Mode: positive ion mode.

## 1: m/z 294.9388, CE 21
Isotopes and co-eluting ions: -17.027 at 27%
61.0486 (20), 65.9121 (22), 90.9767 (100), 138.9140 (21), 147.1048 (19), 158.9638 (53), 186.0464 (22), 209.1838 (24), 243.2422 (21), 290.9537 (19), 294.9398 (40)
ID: Reads as salt cluster ion (C4O4F6Na3+). A better scan would help confirm this. RT 1406 s.

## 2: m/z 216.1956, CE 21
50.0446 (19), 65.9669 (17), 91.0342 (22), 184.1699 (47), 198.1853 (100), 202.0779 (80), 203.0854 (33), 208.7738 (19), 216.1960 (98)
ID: Assigned ions: 198.1853 C12H24NO+, 184.1699 C11H22NO+. Ion formula C12H26NO2+; adduct and structure open. RT 1404 s.

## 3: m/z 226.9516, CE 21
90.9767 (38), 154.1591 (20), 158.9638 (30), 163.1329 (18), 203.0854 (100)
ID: Unassigned. RT 1408 s.

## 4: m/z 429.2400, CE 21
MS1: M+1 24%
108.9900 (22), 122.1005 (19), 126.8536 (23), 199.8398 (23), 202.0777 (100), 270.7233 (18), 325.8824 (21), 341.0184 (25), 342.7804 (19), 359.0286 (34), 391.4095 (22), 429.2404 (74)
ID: Likely siloxane background ion. A better scan would help confirm this. RT 1405 s.

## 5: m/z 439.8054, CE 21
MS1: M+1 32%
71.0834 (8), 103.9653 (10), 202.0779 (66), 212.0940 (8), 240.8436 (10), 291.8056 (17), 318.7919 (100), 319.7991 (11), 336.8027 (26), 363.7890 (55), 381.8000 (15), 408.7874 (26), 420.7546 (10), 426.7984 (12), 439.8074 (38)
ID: Likely inorganic or metal-containing ion. RT 1417 s.

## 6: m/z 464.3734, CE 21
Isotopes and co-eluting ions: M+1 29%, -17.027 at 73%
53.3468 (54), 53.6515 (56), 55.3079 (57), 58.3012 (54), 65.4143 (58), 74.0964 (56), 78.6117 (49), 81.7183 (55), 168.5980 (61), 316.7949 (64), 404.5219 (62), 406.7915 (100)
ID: Best ion formula, uncertain: C28H50NO4+. A better scan would help confirm this. Some main peaks are unassigned, so the spectrum may be mixed. RT 1406 s.

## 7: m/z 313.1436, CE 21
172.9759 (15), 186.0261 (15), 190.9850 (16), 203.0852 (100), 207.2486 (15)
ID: Best ion formula, uncertain: C19H21O4+. RT 1415 s.

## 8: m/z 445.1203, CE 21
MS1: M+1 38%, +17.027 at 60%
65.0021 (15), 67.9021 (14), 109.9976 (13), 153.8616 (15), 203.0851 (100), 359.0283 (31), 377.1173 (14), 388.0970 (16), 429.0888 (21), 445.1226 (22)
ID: Likely siloxane background ion. A better scan would help confirm this. RT 1406 s.

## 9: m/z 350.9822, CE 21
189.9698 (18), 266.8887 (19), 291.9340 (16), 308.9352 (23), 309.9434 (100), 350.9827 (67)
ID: Likely inorganic or metal-containing ion. RT 1411 s.

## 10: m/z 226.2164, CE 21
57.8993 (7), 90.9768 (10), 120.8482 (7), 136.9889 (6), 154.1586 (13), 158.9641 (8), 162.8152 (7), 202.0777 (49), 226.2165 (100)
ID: Best ion formula, uncertain: C14H28NO+. A better scan would help confirm this. RT 1403 s.

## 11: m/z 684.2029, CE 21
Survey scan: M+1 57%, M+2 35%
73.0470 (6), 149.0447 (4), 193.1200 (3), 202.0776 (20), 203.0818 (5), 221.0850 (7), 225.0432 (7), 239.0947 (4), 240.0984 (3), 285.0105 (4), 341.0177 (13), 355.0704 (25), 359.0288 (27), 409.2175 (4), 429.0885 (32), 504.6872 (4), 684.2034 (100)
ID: Likely siloxane background ion. RT 1416 s.

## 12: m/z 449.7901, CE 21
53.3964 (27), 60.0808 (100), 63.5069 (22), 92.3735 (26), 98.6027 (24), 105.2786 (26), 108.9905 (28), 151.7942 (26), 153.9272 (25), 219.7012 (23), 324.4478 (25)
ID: Likely inorganic or metal-containing ion. A better scan would help confirm this. RT 1420 s.

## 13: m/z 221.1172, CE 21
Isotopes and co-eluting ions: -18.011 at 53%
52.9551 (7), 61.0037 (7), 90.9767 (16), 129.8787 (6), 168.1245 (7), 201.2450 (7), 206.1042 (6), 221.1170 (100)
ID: Best ion formula, uncertain: C13H17O3+. Possibly formed in the source. RT 1421 s.

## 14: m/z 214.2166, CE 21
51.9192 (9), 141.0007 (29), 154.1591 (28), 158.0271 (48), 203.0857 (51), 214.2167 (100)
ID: Best ion formula, uncertain: C13H28NO+. This spectrum alone may not be enough to confirm it. The spectrum may be mixed. RT 1422 s.

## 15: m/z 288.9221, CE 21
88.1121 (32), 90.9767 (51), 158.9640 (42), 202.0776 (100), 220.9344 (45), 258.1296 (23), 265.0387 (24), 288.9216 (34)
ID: Likely inorganic or metal-containing ion. RT 1404 s.

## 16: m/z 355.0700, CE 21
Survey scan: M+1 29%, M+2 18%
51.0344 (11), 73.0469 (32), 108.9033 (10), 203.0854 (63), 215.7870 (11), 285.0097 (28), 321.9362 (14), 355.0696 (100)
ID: Likely siloxane background ion. RT 1400 s.

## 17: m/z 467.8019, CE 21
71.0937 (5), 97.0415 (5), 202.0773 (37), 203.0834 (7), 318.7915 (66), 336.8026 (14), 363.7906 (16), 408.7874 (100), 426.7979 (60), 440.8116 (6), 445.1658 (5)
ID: Likely inorganic or metal-containing ion. The spectrum may be mixed. RT 1404 s.

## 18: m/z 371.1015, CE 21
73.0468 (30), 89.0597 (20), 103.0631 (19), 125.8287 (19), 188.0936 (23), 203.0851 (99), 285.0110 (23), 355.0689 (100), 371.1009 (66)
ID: Likely siloxane background ion. RT 1399 s.

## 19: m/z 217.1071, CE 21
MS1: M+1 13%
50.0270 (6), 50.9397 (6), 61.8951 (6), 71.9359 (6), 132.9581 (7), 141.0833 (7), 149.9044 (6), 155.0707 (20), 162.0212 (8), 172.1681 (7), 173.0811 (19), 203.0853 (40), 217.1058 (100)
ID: No confident match or formula. RT 1408 s.

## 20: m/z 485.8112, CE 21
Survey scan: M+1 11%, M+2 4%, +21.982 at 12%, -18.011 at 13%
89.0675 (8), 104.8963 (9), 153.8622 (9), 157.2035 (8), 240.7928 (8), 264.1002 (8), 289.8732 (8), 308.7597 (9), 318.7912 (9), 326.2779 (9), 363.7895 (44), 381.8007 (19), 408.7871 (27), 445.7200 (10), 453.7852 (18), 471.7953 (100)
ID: Likely inorganic or metal-containing ion. RT 1409 s.

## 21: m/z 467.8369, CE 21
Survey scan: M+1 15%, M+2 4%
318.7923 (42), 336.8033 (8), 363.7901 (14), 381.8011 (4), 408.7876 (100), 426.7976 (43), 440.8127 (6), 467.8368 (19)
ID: Likely inorganic or metal-containing ion. RT 1401 s.

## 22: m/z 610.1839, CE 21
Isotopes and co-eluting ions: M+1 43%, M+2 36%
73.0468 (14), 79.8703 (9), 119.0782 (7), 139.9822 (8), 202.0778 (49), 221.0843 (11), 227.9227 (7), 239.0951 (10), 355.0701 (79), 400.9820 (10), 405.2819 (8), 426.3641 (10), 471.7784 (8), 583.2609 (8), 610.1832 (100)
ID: Likely siloxane background ion. A better scan would help confirm this. RT 1417 s.

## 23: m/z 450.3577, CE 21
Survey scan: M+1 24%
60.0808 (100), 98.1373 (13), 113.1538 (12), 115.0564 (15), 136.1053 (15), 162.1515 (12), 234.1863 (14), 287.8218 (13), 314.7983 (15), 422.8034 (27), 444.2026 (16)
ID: Best ion formula, uncertain: C27H48NO4+. Some main peaks are unassigned, so the spectrum may be mixed. RT 1403 s.

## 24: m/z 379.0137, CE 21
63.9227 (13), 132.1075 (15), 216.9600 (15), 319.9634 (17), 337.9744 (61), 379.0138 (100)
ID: Likely inorganic or metal-containing ion. RT 1411 s.

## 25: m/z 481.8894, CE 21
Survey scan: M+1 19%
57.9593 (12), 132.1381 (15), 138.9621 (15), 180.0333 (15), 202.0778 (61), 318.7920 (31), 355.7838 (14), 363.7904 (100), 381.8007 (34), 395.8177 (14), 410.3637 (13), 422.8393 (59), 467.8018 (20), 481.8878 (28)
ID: Likely inorganic or metal-containing ion. A better scan would help confirm this. RT 1416 s.

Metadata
Species: Homo sapiens; human cytomegalovirus
Acquired on: Thermo Orbitrap Exploris 240
Preparation in this study: Cells scraped in cold 50% methanol, two chloroform extractions, dried under nitrogen, resuspended in chloroform:methanol:isopropanol 1:1:1. Reversed-phase Kinetex C18 LC, Orbitrap Exploris 240, positive mode.
This injection: method: positive mode, reversed phase C18; time: 72 hours post infection; treatment: HCMV infection with phosphonoacetic acid; strain: primary human foreskin fibroblasts (HFF); dose: 100 ug/mL; material: cultured primary fibroblast cells
Study: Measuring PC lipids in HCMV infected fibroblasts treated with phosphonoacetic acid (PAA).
